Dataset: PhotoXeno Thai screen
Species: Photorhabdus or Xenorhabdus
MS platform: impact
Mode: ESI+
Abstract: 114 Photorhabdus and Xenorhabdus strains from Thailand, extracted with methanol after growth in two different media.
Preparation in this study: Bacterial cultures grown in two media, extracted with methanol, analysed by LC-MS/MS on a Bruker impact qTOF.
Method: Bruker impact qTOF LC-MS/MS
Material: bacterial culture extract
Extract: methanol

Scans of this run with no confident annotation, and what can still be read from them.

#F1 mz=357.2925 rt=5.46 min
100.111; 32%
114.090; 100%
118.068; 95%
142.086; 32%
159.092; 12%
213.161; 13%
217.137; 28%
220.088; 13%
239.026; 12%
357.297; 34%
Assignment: Fragments with one fitting formula: 100.111 C6H14N+. No formula scored well. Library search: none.

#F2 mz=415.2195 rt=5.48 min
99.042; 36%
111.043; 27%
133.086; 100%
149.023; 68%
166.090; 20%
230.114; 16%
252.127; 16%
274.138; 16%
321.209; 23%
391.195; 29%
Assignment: No formula scored well. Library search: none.

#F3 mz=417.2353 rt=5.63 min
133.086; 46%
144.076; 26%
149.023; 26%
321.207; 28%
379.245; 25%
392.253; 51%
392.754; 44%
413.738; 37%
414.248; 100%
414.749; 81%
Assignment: Tentative composition C23H33N2O5+. A better scan would help confirm this. Much of the strong signal is not assigned to this ion.

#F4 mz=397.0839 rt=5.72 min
100.111; 5% "C6H14N+"
115.053; 3%
128.062; 8%
129.069; 20% "C10H9+"
157.065; 100% "C11H9O+"
158.068; 10%
276.069; 4%
Assignment: Tentative composition C17H21N2O5S2+. Confidence 0.61.
Candidates for C17H20N2O5S2 [M+H]+, with the chance of each: NC(CSSCC(NC(=O)C=CC=Cc1ccccc1)C(=O)O)C(=O)O (in silico): 16% | something else: 84%

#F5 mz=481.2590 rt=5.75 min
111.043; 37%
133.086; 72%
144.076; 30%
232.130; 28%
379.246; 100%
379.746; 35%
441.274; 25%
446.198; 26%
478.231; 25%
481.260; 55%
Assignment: Tentative composition C20H42NaO11+. A better scan would help confirm this.

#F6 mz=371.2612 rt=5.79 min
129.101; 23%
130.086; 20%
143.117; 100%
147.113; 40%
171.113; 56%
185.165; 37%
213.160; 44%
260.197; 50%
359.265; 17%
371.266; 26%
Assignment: Ranked ion formulas (unconfirmed): C18H35N4O4+ (87% of fragment height). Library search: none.

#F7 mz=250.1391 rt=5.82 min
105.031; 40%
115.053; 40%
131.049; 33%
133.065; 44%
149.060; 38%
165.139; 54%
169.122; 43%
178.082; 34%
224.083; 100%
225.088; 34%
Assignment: Tentative composition C14H20NO3+. A better scan would help confirm this.

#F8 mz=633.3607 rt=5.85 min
95.048; 9% "C6H7O+"
99.043; 7% "C5H7O2+"
111.043; 7% "C6H7O2+"
113.058; 7% "C6H9O2+"
133.085; 100%
134.089; 8%
155.069; 7% "C8H11O3+"
177.112; 25%
239.148; 7% "C10H23O6+"
287.148; 7% "C14H23O6+"
Assignment: Tentative composition C28H57O15+. A better scan would help confirm this. Confidence 0.64.
Candidates for C28H56O15 [M+H]+, with the chance of each: COC(=O)CCOCCOCCOCCOCCOCCOCCOCCOCCOCCOCCOCCOCCO: 24% | CC(=O)OCCOCCOCCOCCOCCOCCOCCOCCOCCOCCOCCOCCOCCO: 6% | something else: 70%
